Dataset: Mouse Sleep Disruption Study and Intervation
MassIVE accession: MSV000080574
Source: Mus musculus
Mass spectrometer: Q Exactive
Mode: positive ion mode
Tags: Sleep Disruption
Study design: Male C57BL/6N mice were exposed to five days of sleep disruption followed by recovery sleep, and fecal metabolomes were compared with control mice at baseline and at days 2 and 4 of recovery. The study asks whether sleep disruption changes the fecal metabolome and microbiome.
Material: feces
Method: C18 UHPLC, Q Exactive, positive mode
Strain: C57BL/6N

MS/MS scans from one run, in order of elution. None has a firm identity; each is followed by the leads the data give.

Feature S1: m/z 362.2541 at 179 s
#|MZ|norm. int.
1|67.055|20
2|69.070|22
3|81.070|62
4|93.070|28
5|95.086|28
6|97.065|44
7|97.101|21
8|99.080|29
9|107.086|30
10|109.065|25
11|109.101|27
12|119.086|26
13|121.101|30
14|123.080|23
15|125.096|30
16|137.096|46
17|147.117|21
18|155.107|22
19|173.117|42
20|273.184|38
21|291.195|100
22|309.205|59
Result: [M+NH4]+ of C18H32O6; a weak lead is delta14-9-PhytoF, CCC(O)C=CC(O)C1CC(O)C(CCCCCCCC(=O)O)O1 or something close to it. Estimated probability 0.59.
Assigned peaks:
  309.205 C18H29O4+ (loss of 2 H2O + NH3)
  291.195 C18H27O3+ (loss of H9NO3)
  273.184 C18H25O2+ (loss of H11NO4)
  173.117 C9H17O3+
  155.107 C9H15O2+
  147.117 C11H15+
  137.096 C9H13O+
  125.096 C8H13O+
  123.080 C8H11O+
  121.101 C9H13+
  119.086 C9H11+
  109.101 C8H13+
  109.065 C7H9O+
  107.086 C8H11+
  99.080 C6H11O+
  97.101 C7H13+
  97.065 C6H9O+
  95.086 C7H11+
  93.070 C7H9+
  81.070 C6H9+
  69.070 C5H9+
  67.055 C5H7+
Chance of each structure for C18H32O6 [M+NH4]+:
  delta14-10-PhytoF, CCC(O)C=CC1OC(C(O)CCCCCCCC(=O)O)CC1O 0.13
  delta14-9-PhytoF, CCC(O)C=CC(O)C1CC(O)C(CCCCCCCC(=O)O)O1 0.09
  delta10-13-PhytoF, CCC1OC(C(O)C=CC(O)CCCCCCCC(=O)O)CC1O 0.04
  FA 18:2+4O, CCC(O)C1CC(O)C(C=CC(O)CCCCCCCC(=O)O)O1 0.04
  none of these 0.70

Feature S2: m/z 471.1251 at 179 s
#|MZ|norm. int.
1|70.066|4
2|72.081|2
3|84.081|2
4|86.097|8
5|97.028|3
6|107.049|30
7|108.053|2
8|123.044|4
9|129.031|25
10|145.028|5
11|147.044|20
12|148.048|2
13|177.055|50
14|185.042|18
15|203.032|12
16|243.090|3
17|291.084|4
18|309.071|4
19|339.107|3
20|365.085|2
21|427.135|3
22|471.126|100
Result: Fragments with one fitting formula: 86.097 C5H12N+, 70.066 C4H8N+. Formula: undetermined. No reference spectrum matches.

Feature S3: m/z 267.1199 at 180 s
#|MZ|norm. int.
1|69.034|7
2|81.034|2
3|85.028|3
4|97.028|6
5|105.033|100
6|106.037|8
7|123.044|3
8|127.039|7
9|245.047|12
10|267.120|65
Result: Likely formula C12H20O5 ([M+Na]+, ion C12H20NaO5+). This ion alone may not settle the call. Estimated probability 0.73.
Assigned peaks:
  267.120 C12H20NaO5+ (precursor)
  127.039 C6H7O3+
  105.033 C7H5O+
  97.028 C5H5O2+
  69.034 C4H5O+

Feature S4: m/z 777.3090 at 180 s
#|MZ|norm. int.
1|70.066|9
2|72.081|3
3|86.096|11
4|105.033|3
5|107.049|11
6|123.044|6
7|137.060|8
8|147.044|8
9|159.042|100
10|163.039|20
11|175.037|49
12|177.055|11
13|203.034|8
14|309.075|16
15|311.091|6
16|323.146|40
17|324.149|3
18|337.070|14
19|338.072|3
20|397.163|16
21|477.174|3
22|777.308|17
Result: Fragments with one fitting formula: 86.096 C5H12N+, 70.066 C4H8N+. Formula: undetermined. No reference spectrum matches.

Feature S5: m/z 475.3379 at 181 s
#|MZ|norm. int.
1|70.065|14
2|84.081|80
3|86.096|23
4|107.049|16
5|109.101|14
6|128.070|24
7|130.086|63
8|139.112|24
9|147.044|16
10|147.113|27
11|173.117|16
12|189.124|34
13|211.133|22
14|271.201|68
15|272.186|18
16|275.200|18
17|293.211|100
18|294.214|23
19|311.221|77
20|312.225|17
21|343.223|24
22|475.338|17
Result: Tentative composition C24H47N2O7+. Estimated probability 0.59.
Assigned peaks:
  475.338 C24H47N2O7+ (precursor)
  343.223 C17H31N2O5+
  311.221 C18H31O4+
  272.186 C14H26NO4+
  271.201 C14H27N2O3+
  211.133 C12H19O3+
  189.124 C8H17N2O3+
  173.117 C9H17O3+
  147.113 C6H15N2O2+
  147.044 C9H7O2+
  139.112 C9H15O+
  130.086 C6H12NO2+
  128.070 C6H10NO2+
  109.101 C8H13+
  107.049 C7H7O+
  86.096 C5H12N+
  84.081 C5H10N+
  70.065 C4H8N+

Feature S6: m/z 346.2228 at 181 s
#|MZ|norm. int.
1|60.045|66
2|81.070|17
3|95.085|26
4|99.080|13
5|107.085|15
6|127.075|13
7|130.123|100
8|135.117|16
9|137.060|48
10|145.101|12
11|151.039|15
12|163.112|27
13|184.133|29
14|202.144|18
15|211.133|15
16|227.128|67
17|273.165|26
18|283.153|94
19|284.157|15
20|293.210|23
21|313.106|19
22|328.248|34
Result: Tentative composition C17H32NO6+. This spectrum alone may not be enough to confirm it. Estimated probability 0.52.
Assigned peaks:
  283.153 C15H23O5+ (loss of C2H9NO)
  227.128 C12H19O4+
  211.133 C12H19O3+
  202.144 C10H20NO3+
  184.133 C10H18NO2+
  163.112 C11H15O+
  151.039 C8H7O3+
  145.101 C11H13+
  137.060 C8H9O2+
  135.117 C10H15+
  127.075 C7H11O2+
  107.085 C8H11+
  99.080 C6H11O+
  95.085 C7H11+
  81.070 C6H9+

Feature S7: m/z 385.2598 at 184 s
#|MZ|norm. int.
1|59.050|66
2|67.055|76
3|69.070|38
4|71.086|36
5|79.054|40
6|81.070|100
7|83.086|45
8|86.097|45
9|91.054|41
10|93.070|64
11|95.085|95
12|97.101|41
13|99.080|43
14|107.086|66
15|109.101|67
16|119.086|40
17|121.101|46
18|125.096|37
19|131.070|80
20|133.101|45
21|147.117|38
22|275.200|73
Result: Fragments with one fitting formula: 147.117 C11H15+, 133.101 C10H13+, 121.101 C9H13+, 119.086 C9H11+, 109.101 C8H13+, 107.086 C8H11+, 97.101 C7H13+, 95.085 C7H11+, 93.070 C7H9+, 91.054 C7H7+, 86.097 C5H12N+, 83.086 C6H11+, 81.070 C6H9+, 79.054 C6H7+, 71.086 C5H11+, 69.070 C5H9+, 67.055 C5H7+, 59.050 C3H7O+. Formula: undetermined. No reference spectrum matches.

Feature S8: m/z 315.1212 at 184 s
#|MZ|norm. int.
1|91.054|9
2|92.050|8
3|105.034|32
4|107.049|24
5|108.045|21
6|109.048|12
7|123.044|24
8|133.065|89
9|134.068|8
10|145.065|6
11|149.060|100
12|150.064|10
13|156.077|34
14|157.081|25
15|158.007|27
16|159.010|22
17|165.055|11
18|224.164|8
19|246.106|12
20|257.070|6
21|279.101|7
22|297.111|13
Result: Likely formula C18H18O5 ([M+H]+, ion C18H19O5+). Estimated probability 0.72.
Assigned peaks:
  297.111 C18H17O4+ (loss of H2O)
  279.101 C18H15O3+ (loss of 2 H2O)
  165.055 C9H9O3+
  149.060 C9H9O2+
  145.065 C10H9O+
  133.065 C9H9O+
  123.044 C7H7O2+
  107.049 C7H7O+
  105.034 C7H5O+
  91.054 C7H7+

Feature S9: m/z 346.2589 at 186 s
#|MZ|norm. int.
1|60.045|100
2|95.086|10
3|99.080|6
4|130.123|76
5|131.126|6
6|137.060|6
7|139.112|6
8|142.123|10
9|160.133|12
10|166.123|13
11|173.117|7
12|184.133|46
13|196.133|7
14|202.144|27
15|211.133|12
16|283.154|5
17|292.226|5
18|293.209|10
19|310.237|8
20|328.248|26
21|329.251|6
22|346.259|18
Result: Tentative composition C18H36NO5+. This scan alone may not settle the call. Estimated probability 0.77.
Assigned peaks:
  346.259 C18H36NO5+ (precursor)
  328.248 C18H34NO4+ (loss of H2O)
  310.237 C18H32NO3+ (loss of 2 H2O)
  292.226 C18H30NO2+ (loss of 3 H2O)
  202.144 C10H20NO3+
  184.133 C10H18NO2+
  173.117 C9H17O3+
  166.123 C10H16NO+
  160.133 C8H18NO2+
  142.123 C8H16NO+
  139.112 C9H15O+
  137.060 C8H9O2+
  130.123 C7H16NO+
  99.080 C6H11O+
  95.086 C7H11+
  60.045 C2H6NO+

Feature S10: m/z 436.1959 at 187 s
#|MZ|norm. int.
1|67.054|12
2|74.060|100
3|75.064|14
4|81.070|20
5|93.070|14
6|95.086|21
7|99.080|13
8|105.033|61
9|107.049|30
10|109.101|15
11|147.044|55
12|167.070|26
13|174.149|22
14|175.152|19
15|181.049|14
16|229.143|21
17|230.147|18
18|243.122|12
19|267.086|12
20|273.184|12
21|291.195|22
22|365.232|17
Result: Tentative composition C22H30NO8+. Estimated probability 0.86.
Assigned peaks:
  291.195 C18H27O3+
  273.184 C18H25O2+
  267.086 C13H15O6+
  243.122 C12H19O5+
  229.143 C12H21O4+
  181.049 C9H9O4+
  174.149 C9H20NO2+
  167.070 C9H11O3+
  147.044 C9H7O2+
  109.101 C8H13+
  107.049 C7H7O+
  105.033 C7H5O+
  99.080 C6H11O+
  95.086 C7H11+
  93.070 C7H9+
  81.070 C6H9+
  67.054 C5H7+

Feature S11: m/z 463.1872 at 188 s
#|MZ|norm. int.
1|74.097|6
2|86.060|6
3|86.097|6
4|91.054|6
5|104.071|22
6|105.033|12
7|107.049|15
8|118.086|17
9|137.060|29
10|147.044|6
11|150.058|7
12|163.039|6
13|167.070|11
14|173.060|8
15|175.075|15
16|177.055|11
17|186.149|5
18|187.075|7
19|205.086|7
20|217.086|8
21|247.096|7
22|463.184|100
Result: Fragments with one fitting formula: 118.086 C5H12NO2+, 104.071 C4H10NO2+, 91.054 C7H7+, 86.097 C5H12N+, 86.060 C4H8NO+, 74.097 C4H12N+. Formula: undetermined. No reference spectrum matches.

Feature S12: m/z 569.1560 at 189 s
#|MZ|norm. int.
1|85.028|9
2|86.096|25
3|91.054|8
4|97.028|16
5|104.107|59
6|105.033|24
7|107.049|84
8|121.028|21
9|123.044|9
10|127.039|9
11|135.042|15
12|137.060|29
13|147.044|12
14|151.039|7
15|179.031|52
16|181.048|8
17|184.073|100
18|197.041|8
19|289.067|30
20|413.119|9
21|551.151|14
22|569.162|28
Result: Fragments with one fitting formula: 104.107 C5H14NO+, 91.054 C7H7+, 86.096 C5H12N+, 85.028 C4H5O2+. Formula: undetermined. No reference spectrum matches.

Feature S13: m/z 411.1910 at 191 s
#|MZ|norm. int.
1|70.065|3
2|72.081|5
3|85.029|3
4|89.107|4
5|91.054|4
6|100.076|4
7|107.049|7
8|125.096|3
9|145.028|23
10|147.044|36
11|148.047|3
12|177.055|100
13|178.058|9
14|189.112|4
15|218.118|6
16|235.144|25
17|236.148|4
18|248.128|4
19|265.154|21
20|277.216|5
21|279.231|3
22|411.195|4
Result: Likely COc1cc(C=CC(=O)NCCCCNC(=O)C=Cc2ccc(O)cc2)ccc1O (C23H26N2O5, [M+H]+). Class: Cinnamic acids and derivatives. Estimated probability 0.71.
Assigned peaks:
  411.195 C23H27N2O5+ (precursor)
  265.154 C14H21N2O3+
  235.144 C13H19N2O2+ (piece *NCCCCNC(=O)C=Cc1ccc(O)cc1)
  218.118 C13H16NO2+ (piece *CCCCNC(=O)C=Cc1ccc(O)cc1)
  189.112 C9H17O4+
  177.055 C10H9O3+ feruloyl acylium
  147.044 C9H7O2+ coumaroyl acylium
  145.028 C9H5O2+
  107.049 C7H7O+
  72.081 C4H10N+
Chance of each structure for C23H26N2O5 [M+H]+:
  COc1cc(C=CC(=O)NCCCCNC(=O)C=Cc2ccc(O)cc2)ccc1O 0.71
  Coumaroyl feruloylputrescine, COc1cc(C=CC(=O)N(CCCCN)C(=O)C=Cc2ccc(O)cc2)ccc1O 0.04
  none of these 0.25

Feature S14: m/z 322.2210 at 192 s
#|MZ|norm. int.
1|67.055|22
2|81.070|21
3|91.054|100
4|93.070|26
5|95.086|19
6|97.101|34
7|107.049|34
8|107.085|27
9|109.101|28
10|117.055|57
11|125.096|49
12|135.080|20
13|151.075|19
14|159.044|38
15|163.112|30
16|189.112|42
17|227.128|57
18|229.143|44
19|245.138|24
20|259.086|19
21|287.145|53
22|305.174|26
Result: Likely formula C15H28O6 ([M+NH4]+, ion C15H32NO6+). Estimated probability 0.77.
Assigned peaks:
  245.138 C12H21O5+ (loss of C3H11NO)
  229.143 C12H21O4+ (loss of C3H11NO2)
  227.128 C12H19O4+ (loss of C3H13NO2)
  189.112 C9H17O4+
  163.112 C11H15O+
  151.075 C9H11O2+
  135.080 C9H11O+
  125.096 C8H13O+
  117.055 C5H9O3+
  109.101 C8H13+
  107.085 C8H11+
  107.049 C7H7O+
  97.101 C7H13+
  95.086 C7H11+
  93.070 C7H9+
  91.054 C7H7+
  81.070 C6H9+
  67.055 C5H7+

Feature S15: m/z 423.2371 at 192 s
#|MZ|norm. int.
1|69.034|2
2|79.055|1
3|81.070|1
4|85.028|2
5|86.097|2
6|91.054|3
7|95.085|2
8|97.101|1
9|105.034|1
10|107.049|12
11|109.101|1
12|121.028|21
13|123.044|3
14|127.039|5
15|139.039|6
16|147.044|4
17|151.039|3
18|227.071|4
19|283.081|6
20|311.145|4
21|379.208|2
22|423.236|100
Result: Formula candidates: C23H35O7+ (88% of fragment height). Top candidate: [M+H]+ of C23H34O7. Under C23H35O7+: peaks explained: 283.081 C13H15O7+, 227.071 C14H11O3+, 151.039 C8H7O3+, 147.044 C9H7O2+, 139.039 C7H7O3+, 127.039 C6H7O3+, 123.044 C7H7O2+, 121.028 C7H5O2+, 109.101 C8H13+, 107.049 C7H7O+, 105.034 C7H5O+, 97.101 C7H13+, 95.085 C7H11+, 91.054 C7H7+, 85.028 C4H5O2+, 81.070 C6H9+, 79.055 C6H7+, 69.034 C4H5O+. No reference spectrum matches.

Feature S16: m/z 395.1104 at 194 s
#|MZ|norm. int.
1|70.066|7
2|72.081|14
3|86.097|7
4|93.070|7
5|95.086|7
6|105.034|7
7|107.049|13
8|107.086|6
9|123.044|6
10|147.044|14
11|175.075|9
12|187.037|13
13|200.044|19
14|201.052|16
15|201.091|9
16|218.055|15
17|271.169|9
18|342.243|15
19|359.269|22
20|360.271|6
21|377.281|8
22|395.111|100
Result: Fragments with one fitting formula: 107.086 C8H11+, 95.086 C7H11+, 93.070 C7H9+, 86.097 C5H12N+, 72.081 C4H10N+, 70.066 C4H8N+. Formula: undetermined. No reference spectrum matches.

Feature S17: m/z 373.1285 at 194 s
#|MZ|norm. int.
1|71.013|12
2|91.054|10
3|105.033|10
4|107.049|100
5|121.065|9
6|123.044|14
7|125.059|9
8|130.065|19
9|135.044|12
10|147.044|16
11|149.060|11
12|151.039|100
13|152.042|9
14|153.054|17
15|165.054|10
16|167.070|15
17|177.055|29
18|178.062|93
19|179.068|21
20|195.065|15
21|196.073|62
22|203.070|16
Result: Tentative composition C20H21O7+. Estimated probability 0.69.
Assigned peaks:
  203.070 C12H11O3+
  196.073 C10H12O4+•
  195.065 C10H11O4+
  178.062 C10H10O3+•
  177.055 C10H9O3+
  167.070 C9H11O3+
  165.054 C9H9O3+
  153.054 C8H9O3+
  151.039 C8H7O3+
  149.060 C9H9O2+
  147.044 C9H7O2+
  135.044 C8H7O2+
  125.059 C7H9O2+
  123.044 C7H7O2+
  121.065 C8H9O+
  107.049 C7H7O+
  105.033 C7H5O+
  91.054 C7H7+
  71.013 C3H3O2+

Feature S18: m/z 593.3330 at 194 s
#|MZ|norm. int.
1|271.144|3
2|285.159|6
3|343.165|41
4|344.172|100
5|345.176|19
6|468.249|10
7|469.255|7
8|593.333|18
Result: Likely formula C33H44N4O6 ([M+H]+, ion C33H45N4O6+). Class: Tetrapyrroles and derivatives. Estimated probability 0.74.
Assigned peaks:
  593.333 C33H45N4O6+ (precursor)
  468.249 C26H34N3O5+
  344.172 C19H24N2O4+•
  343.165 C19H23N2O4+
  285.159 C17H21N2O2+
Chance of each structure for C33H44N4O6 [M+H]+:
  CCC1=C(C)C(Cc2[nH]c(C=C3N=C(CC4NC(=O)C(C)C4CC)C(C)=C3CCC(=O)O)c(CCC(=O)O)c2C)NC1=O (in silico) 0.16
  none of these 0.84

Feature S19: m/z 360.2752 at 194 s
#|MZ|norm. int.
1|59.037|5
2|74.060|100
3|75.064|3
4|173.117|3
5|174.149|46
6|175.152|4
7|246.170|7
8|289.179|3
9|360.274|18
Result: Formula candidates: C19H38NO5+ (76% of fragment height). Top candidate: [M+H]+ of C19H37NO5. Under C19H38NO5+: fragment formulas: 246.170 C12H24NO4+, 174.149 C9H20NO2+, 74.060 C3H8NO+. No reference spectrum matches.

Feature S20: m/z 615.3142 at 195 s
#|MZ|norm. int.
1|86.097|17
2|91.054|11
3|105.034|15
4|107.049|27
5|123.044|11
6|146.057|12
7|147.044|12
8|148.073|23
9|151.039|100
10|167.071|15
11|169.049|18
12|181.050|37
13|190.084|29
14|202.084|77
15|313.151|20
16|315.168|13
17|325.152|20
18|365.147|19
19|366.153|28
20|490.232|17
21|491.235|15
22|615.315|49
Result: Likely formula C33H44N4O6 ([M+Na]+, ion C33H44N4NaO6+). Class: Tetrapyrroles and derivatives. This ion alone may not settle the call. Estimated probability 0.78.
Assigned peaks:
  615.315 C33H44N4NaO6+ (precursor)
  491.235 C32H31N2O3+
  202.084 C10H13NNaO2+
  190.084 C9H13NNaO2+
  167.071 C9H11O3+
  151.039 C8H7O3+
  148.073 C7H11NNaO+
  147.044 C9H7O2+
  146.057 C7H9NNaO+
  123.044 C7H7O2+
  107.049 C7H7O+
  105.034 C7H5O+
  91.054 C7H7+
  86.097 C5H12N+

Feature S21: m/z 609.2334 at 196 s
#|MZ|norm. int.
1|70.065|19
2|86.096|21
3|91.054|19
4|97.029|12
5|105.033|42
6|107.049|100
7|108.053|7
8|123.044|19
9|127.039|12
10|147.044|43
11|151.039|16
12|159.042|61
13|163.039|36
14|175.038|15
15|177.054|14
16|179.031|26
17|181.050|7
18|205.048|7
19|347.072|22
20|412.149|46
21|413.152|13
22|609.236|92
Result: Fragments with one fitting formula: 91.054 C7H7+, 86.096 C5H12N+, 70.065 C4H8N+. Formula: undetermined. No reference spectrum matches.

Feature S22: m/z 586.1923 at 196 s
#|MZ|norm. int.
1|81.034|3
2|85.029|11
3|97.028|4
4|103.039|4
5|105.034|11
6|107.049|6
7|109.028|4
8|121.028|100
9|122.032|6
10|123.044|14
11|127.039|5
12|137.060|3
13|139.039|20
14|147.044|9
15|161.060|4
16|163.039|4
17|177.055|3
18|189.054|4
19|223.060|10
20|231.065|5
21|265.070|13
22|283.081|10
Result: Likely formula C29H28O12 ([M+NH4]+, ion C29H32NO12+). Estimated probability 0.85.
Assigned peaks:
  283.081 C13H15O7+
  265.070 C13H13O6+
  231.065 C13H11O4+
  223.060 C11H11O5+
  147.044 C9H7O2+
  139.039 C7H7O3+
  127.039 C6H7O3+
  123.044 C7H7O2+
  121.028 C7H5O2+
  107.049 C7H7O+
  105.034 C7H5O+
  97.028 C5H5O2+
  85.029 C4H5O2+
